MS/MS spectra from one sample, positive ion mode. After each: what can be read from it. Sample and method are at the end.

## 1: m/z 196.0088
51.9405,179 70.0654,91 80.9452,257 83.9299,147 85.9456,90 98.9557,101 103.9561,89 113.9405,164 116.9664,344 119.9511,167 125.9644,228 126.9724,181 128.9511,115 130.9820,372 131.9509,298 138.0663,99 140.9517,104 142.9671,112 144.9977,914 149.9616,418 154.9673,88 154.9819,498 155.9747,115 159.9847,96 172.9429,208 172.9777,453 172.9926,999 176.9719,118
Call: Reads as inorganic or metal-containing ion. Retention time: 19 s.

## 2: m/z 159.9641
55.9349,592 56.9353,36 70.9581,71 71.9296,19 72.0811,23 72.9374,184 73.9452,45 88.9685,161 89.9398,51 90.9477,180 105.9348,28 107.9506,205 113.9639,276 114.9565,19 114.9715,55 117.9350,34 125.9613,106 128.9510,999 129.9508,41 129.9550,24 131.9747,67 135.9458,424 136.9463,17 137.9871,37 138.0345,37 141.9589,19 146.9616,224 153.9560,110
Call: Reads as inorganic or metal-containing ion. Retention time: 131 s.

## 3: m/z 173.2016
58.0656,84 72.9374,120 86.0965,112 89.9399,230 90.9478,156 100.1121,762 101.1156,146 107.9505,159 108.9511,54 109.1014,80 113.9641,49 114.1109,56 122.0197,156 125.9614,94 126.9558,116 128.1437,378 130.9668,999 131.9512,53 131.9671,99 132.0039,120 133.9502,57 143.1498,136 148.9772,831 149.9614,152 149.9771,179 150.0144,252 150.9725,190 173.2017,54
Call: Best ion formula, uncertain: C10H25N2+. The call may need more than this one scan. Much of the strong signal is not assigned to this ion. Retention time: 189 s.

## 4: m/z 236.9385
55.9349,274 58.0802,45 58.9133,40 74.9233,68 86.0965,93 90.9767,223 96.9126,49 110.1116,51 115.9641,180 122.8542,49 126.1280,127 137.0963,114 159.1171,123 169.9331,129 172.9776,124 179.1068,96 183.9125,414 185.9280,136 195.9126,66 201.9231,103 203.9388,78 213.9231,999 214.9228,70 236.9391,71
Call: Reads as inorganic or metal-containing ion. Retention time: 192 s.

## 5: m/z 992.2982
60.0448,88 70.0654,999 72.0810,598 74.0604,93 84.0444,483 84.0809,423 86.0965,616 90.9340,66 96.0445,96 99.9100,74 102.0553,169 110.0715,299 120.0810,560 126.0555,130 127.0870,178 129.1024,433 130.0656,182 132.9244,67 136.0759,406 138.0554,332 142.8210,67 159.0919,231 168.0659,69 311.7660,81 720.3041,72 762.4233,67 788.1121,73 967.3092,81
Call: No annotation. Retention time: 232 s.

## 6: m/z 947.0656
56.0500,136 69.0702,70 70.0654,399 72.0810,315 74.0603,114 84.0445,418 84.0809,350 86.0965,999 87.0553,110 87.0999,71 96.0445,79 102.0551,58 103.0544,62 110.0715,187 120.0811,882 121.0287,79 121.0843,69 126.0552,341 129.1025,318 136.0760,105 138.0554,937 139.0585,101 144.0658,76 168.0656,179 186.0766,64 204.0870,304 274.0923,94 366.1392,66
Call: No annotation. Retention time: 257 s.

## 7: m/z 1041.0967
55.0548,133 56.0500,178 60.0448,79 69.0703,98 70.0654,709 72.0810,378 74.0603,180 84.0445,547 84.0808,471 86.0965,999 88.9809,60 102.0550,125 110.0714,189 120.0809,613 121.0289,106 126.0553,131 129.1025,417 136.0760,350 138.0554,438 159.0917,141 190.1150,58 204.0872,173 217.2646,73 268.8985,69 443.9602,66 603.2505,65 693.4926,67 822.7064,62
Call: No annotation. Retention time: 266 s.

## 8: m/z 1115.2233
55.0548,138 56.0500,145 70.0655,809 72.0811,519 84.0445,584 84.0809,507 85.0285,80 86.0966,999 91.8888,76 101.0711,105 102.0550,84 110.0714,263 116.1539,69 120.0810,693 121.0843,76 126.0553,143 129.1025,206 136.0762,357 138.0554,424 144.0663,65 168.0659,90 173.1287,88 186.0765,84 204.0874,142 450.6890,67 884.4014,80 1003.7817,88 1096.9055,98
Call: Unknown. Retention time: 278 s.

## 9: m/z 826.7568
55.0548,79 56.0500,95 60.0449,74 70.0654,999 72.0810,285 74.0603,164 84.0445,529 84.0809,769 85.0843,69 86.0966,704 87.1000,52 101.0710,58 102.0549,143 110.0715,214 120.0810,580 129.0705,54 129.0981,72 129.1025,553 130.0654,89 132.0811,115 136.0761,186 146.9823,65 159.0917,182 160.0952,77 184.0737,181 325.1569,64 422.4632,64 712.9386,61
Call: Unknown. Retention time: 282 s.

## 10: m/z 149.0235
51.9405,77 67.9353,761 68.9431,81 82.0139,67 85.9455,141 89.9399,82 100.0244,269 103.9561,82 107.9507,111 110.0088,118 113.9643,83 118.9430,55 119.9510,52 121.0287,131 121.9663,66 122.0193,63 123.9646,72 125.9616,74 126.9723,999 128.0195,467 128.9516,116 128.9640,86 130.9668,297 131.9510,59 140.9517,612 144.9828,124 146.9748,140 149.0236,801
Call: Best ion formula, uncertain: C8H5O3+. The call may need more than this one scan. Much of the strong signal is not assigned to this ion. Retention time: 313 s.

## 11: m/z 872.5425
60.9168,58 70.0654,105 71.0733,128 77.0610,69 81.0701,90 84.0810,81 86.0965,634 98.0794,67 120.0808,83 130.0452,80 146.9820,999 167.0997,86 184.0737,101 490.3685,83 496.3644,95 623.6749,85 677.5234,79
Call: Not annotated. Retention time: 330 s.

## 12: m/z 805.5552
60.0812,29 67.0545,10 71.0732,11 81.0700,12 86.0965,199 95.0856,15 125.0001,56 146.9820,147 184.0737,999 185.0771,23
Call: Best ion formula, uncertain: C44H80NNaO8P+. Likely class: Glycerophospholipids. What was isolated is the M+1 isotope of that ion. Retention time: 337 s.

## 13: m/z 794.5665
60.0812,22 71.0732,14 81.0700,12 86.0965,172[C5H12N+] 91.8881,20 95.0855,11 104.1070,16 125.0000,38 146.9820,133 184.0737,999[C5H15NO4P+] 185.0772,49
Call: Best ion formula, uncertain: C45H81NO8P+. Retention time: 347 s.

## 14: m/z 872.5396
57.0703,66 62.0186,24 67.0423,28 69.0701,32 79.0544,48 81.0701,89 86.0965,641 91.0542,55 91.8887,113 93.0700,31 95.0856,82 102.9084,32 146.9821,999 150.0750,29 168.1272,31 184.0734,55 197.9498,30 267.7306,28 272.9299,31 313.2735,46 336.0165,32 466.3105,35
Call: Not annotated. Retention time: 353 s.

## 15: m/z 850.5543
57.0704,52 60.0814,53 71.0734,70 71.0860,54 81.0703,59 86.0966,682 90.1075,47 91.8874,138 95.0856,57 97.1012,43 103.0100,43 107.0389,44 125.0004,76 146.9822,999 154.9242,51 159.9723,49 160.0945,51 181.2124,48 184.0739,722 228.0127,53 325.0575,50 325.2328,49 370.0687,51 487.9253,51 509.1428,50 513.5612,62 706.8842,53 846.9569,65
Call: Not annotated. Retention time: 354 s.

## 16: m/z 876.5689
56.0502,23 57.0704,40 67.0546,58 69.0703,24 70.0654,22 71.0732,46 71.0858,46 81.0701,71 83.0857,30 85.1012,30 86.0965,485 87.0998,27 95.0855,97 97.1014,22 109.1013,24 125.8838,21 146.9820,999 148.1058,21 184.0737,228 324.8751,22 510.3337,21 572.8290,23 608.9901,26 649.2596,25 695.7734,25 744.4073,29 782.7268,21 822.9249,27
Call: Unassigned. Retention time: 355 s.

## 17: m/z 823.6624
57.0704,18 64.0750,22 68.0847,23 71.0730,32 84.0810,25 86.0965,393[C5H12N+] 125.0001,31 146.9820,218[C2H5NaO4P+] 162.9555,37 184.0737,999 185.0772,61 193.8967,21 254.8541,21 294.7462,27 318.0277,26 388.2830,27 479.2930,25 555.4786,26 653.8725,36 699.4817,27
Call: Best ion formula, uncertain: C46H93N2NaO6P+. Retention time: 359 s.

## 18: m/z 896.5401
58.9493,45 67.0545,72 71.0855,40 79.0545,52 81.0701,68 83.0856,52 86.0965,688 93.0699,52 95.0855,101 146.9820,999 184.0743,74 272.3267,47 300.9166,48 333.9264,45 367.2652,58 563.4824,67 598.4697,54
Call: Unknown. Retention time: 367 s.

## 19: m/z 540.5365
51.9713,33 56.0385,34 57.0705,53[C4H9+] 62.9418,36 64.9778,134 88.0757,172[C4H10NO+] 91.8895,98 102.0914,152[C5H12NO+] 139.1079,41 171.0149,43 200.9527,207 256.2635,999[C16H34NO+] 257.2668,148 272.3158,52 274.2747,53[C16H36NO2+] 283.2627,70[C18H35O2+] 311.2945,906[C20H39O2+] 312.2977,195 334.7462,47 364.4513,43 462.4531,47 540.5369,464[precursor]
Call: Best ion formula, uncertain: C34H70NO3+. Likely class: Fatty Acyls. Retention time: 369 s.

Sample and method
Instrument: Q Exactive
Study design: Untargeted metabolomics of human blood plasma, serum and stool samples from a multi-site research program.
This injection: run type: blank
Dataset: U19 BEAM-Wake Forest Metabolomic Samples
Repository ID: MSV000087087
